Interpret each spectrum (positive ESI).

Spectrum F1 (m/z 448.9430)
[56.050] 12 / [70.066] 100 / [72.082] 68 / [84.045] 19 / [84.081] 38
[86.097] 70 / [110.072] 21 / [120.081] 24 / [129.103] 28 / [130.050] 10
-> Small ions: 130.050 C5H8NO3+, 120.081 C8H10N+, 110.072 C5H8N3+, 86.097 C5H12N+, 84.081 C5H10N+, 84.045 C4H6NO+, 72.082 C4H10N+, 70.066 C4H8N+, 56.050 C3H6N+. Possible markers: 120.081 (phenylalanine immonium), 110.072 (histidine immonium), 86.097 (leucine or isoleucine immonium). No confident formula. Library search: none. Retention 141 s.

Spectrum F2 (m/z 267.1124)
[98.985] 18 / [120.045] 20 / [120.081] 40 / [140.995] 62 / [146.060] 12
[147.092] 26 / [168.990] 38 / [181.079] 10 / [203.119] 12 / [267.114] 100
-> C16H15N2O2+; most likely C16H14N2O2 as [M+H]+. No structure assigned. Retention 143 s.

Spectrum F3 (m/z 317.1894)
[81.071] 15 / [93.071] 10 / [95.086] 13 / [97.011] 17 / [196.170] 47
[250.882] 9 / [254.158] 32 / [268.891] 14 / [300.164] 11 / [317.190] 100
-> Best ion formula, uncertain: C15H29N2O3S+. Retention 145 s.
Peak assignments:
81.071 C6H9+
93.071 C7H9+
95.086 C7H11+
97.011 C5H5S+
196.170 C12H22NO+
300.164 C15H26NO3S+ (loss of NH3)
317.190 C15H29N2O3S+ (precursor)

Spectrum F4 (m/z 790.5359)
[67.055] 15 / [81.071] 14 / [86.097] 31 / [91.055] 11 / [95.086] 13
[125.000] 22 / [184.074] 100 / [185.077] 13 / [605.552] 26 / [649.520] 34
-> Best ion formula, uncertain: C45H77NO8P+. Retention 224 s.
Peak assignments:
67.055 C5H7+
81.071 C6H9+
86.097 C5H12N+
91.055 C7H7+
95.086 C7H11+
125.000 C2H6O4P+
184.074 C5H15NO4P+
605.552 C39H73O4+

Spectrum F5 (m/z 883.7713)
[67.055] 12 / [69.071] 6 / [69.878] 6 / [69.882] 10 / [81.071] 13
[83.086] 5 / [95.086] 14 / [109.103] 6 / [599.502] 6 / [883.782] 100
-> C55H104NaO6+; most likely C55H104O6 as [M+Na]+. No structure assigned. Retention 315 s.
Peak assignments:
67.055 C5H7+
69.071 C5H9+
81.071 C6H9+
83.086 C6H11+
95.086 C7H11+
109.103 C8H13+
883.782 C55H104NaO6+ (precursor)

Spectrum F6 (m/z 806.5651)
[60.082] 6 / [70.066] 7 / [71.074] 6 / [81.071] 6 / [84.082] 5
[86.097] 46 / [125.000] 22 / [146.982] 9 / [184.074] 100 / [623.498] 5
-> Likely the lipid PC 38:6 (C46H80NO8P, [M+H]+). Retention 343 s.
Peak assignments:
60.082 C3H10N+
70.066 C4H8N+
81.071 C6H9+
84.082 C5H10N+
86.097 C5H12N+
125.000 C2H6O4P+
184.074 C5H15NO4P+

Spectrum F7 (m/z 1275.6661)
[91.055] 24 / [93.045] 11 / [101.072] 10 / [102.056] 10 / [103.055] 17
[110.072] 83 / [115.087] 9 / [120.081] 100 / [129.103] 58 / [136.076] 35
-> Small ions: 136.076 C8H10NO+, 120.081 C8H10N+, 115.087 C5H11N2O+, 110.072 C5H8N3+, 103.055 C8H7+, 102.056 C4H8NO2+, 101.072 C4H9N2O+, 93.045 C5H5N2+, 91.055 C7H7+. Possible markers: 136.076 (tyrosine immonium), 120.081 (phenylalanine immonium), 110.072 (histidine immonium). No confident formula. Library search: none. Retention 361 s.

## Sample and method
Species: Mus musculus
Acquired on: Q Exactive Plus
Preparation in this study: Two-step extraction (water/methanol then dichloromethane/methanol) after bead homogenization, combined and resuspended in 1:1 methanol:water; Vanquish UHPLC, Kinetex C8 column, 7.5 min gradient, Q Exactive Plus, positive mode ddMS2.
Sample metadata: method: C8 reverse phase, positive polarity, ddMS2, Q Exactive Plus; extract: methanol-water then dichloromethane-methanol; health: influenza; material: lung tissue; latitude and longitude as deposited: 35.19 N, 97.44 W; treatment: influenza A virus infection
Study: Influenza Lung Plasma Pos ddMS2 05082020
